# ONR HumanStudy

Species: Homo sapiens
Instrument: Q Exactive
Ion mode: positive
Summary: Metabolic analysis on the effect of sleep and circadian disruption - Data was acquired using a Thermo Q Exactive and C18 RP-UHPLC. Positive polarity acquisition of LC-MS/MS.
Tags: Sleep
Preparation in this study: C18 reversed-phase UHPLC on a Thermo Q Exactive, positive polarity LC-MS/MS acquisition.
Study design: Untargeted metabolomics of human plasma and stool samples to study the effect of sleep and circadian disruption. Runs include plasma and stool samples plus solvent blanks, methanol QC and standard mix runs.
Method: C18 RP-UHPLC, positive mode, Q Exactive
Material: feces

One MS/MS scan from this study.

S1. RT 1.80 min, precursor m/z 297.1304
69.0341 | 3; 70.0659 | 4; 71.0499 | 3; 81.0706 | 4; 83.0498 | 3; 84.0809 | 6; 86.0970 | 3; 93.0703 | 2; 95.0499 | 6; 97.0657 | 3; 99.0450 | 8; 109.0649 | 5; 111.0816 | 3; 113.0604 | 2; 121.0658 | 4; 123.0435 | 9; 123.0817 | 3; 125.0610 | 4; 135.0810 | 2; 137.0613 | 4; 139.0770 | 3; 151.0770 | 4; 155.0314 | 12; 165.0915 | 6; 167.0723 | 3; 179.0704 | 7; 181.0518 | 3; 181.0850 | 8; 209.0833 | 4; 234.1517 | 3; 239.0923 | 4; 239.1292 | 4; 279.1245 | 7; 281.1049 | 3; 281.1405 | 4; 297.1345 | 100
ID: Fragments with one fitting formula: 125.0610 C7H9O2+, 121.0658 C8H9O+, 111.0816 C7H11O+, 99.0450 C5H7O2+, 97.0657 C6H9O+, 95.0499 C6H7O+, 93.0703 C7H9+, 86.0970 C5H12N+, 84.0809 C5H10N+, 81.0706 C6H9+, 70.0659 C4H8N+. Possible markers: 86.0970 (leucine or isoleucine immonium), 84.0809 (lysine or pipecolate immonium), 70.0659 (proline immonium). No formula scored well. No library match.
